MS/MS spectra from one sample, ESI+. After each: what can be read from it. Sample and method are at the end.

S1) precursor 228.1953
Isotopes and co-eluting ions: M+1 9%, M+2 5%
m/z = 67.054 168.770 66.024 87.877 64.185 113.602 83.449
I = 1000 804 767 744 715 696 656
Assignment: Ion formula C13H26NO2+; adduct and structure open. Much of the strong signal is not assigned to this ion. Eluted at 13.7 min. Collision energy 50.

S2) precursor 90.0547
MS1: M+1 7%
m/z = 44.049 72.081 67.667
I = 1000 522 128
annotation = [C2H6N+ (loss of CH2O2)] - -
Assignment: C3H8NO2+; most likely C3H7NO2 as [M+H]+. No structure assigned. Likely class: Carboxylic acids and derivatives. Eluted at 13.7 min. Collision energy 50.
Chance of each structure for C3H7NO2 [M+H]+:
Alanine, CC(N)C(=O)O (25%)
Sarcosine, CNCC(=O)O (13%)
not listed (62%)

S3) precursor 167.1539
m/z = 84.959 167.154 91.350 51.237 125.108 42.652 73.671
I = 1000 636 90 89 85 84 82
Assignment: Reads as inorganic or metal-containing ion. A better scan would help confirm this. The spectrum may be mixed. Eluted at 13.7 min. Collision energy 50.

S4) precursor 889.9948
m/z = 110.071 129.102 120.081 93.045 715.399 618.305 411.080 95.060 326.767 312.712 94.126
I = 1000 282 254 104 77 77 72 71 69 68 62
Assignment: By mass alone: 129.102 C6H13N2O+, 120.081 C8H10N+, 110.071 C5H8N3+, 95.060 C5H7N2+, 93.045 C5H5N2+. Possible markers: 120.081 (phenylalanine immonium), 110.071 (histidine immonium). The spectrum may be mixed. Eluted at 13.7 min. Collision energy 50.

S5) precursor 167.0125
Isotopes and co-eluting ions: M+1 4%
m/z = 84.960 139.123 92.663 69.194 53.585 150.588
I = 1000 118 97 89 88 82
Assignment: Probably not a sample metabolite as such: calcium adduct ion, CaC5H7N2O2+. A better scan would help confirm this. Eluted at 13.7 min. Collision energy 50.

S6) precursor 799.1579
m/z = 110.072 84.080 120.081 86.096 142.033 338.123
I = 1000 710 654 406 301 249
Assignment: By mass alone: 120.081 C8H10N+, 110.072 C5H8N3+, 86.096 C5H12N+, 84.080 C5H10N+. Possible markers: 120.081 (phenylalanine immonium), 110.072 (histidine immonium), 86.096 (leucine or isoleucine immonium). The spectrum may be mixed. Eluted at 13.7 min. Collision energy 50.

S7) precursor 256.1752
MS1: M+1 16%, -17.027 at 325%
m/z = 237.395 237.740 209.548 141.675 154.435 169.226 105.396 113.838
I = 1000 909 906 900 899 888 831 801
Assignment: Ion formula C10H26NO6+; adduct and structure open. Another ion of the same compound would help confirm this. Much of the strong signal is not assigned to this ion. Eluted at 13.7 min. Collision energy 50.

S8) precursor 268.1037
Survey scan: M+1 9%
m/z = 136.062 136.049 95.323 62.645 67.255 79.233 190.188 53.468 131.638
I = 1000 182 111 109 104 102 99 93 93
annotation = [C5H6N5+ (loss of C5H8O4)] - - - - - - - -
Assignment: Best ion formula, uncertain: C10H14N5O4+. Eluted at 13.7 min. Collision energy 50.
Chance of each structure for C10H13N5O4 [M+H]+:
2-(hydroxymethyl)-5-(2-imino-1H-purin-9-yl)oxolane-3,4-diol, N=c1nc2c(c[nH]1)ncn2C1OC(CO)C(O)C1O (20%)
Adenosine, Nc1ncnc2c1ncn2C1OC(CO)C(O)C1O (4%)
2-(6-aminopurin-9-yl)oxane-3,4,5-triol, Nc1ncnc2c1ncn2C1OCC(O)C(O)C1O (4%)
not listed (72%)

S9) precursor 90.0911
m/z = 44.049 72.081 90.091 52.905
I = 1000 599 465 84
annotation = [C2H6N+ (loss of C2H6O)] [C4H10N+ (loss of H2O)] [C4H12NO+ precursor] -
Assignment: C4H12NO+; most likely C4H11NO as [M+H]+. No structure assigned. Likely class: Organonitrogen compounds. The spectrum may be mixed. Eluted at 13.7 min. Collision energy 50.
Chance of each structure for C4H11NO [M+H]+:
Dimethylethanolamine, CN(C)CCO (41%)
2-(ethylamino)ethanol, CCNCCO (7%)
not listed (52%)

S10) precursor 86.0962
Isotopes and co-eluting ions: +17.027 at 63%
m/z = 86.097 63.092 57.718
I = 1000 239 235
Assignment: Ion formula C5H12N+; adduct and structure open. A better scan would help confirm this. Eluted at 13.7 min. Collision energy 50.

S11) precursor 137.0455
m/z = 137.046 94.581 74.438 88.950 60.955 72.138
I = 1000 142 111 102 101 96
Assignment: Best ion formula, uncertain: C5H5N4O+. May be an in-source fragment. Eluted at 13.7 min. Collision energy 50.

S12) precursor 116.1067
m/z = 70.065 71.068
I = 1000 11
annotation = [C4H8N+ (loss of C2H6O)] -
Assignment: Ion formula C6H14NO+; adduct and structure open. The spectrum may be mixed. Eluted at 13.7 min. Collision energy 50.

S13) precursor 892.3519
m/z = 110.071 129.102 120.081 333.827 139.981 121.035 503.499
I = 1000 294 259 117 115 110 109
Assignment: By mass alone: 129.102 C6H13N2O+, 110.071 C5H8N3+. Possible markers: 110.071 (histidine immonium). Eluted at 13.7 min. Collision energy 50.

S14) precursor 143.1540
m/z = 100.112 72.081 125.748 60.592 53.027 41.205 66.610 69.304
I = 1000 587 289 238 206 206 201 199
annotation = [C6H14N+ (loss of C2H5N)] [C4H10N+ (loss of C4H9N)] - - - - - -
Assignment: Ion formula C8H19N2+; adduct and structure open. The spectrum may be mixed. Eluted at 13.7 min. Collision energy 50.

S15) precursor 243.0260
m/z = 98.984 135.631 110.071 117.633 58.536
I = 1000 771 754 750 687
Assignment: Ion formula C6H12O8P+; adduct and structure open. A better scan would help confirm this. Much of the strong signal is not assigned to this ion. Eluted at 13.7 min. Collision energy 50.

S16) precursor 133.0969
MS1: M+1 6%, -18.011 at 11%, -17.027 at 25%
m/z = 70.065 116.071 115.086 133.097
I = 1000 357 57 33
annotation = [C4H8N+ (loss of CH5NO2)] [C5H10NO2+ (loss of NH3)] [C5H11N2O+ (loss of H2O)] [C5H13N2O2+ precursor]
Assignment: [M+H]+ of C5H12N2O2, probably Ornithine, NCCCC(N)C(=O)O. Likely class: Carboxylic acids and derivatives. Eluted at 13.7 min. Collision energy 50.
Chance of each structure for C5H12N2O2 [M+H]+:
Ornithine, NCCCC(N)C(=O)O (83%)
not listed (17%)

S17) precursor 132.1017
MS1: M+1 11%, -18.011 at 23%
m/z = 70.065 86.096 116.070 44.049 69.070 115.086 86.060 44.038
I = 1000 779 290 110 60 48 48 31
annotation = [C4H8N+ (loss of C2H6O2)] [C5H12N+ (loss of CH2O2)] [C5H10NO2+ (loss of CH4)] [C2H6N+ (loss of C4H8O2)] [C5H9+ (loss of CH5NO2)] - [C4H8NO+ (loss of C2H6O)] -
Assignment: [M+H]+ of C6H13NO2; a weak lead is Leucine, CC(C)CC(N)C(=O)O or something close to it. Likely class: Carboxylic acids and derivatives. Eluted at 13.7 min. Collision energy 50.
Chance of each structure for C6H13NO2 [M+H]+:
Leucine, CC(C)CC(N)C(=O)O (62%)
Isoleucine, CCC(C)C(N)C(=O)O (3%)
not listed (35%)

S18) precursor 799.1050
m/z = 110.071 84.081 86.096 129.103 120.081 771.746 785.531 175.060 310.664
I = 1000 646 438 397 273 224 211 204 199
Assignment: By mass alone: 120.081 C8H10N+, 110.071 C5H8N3+, 86.096 C5H12N+, 84.081 C5H10N+. Possible markers: 120.081 (phenylalanine immonium), 110.071 (histidine immonium), 86.096 (leucine or isoleucine immonium). The spectrum may be mixed. Eluted at 13.7 min. Collision energy 50.

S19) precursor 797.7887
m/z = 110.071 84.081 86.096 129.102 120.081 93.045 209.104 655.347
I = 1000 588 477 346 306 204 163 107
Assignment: By mass alone: 129.102 C6H13N2O+, 120.081 C8H10N+, 110.071 C5H8N3+, 93.045 C5H5N2+, 86.096 C5H12N+, 84.081 C5H10N+. Possible markers: 120.081 (phenylalanine immonium), 110.071 (histidine immonium), 86.096 (leucine or isoleucine immonium). Eluted at 13.7 min. Collision energy 50.

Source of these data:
MS platform: Thermo Orbitrap Exploris 240
Run type: pooled QC
Sample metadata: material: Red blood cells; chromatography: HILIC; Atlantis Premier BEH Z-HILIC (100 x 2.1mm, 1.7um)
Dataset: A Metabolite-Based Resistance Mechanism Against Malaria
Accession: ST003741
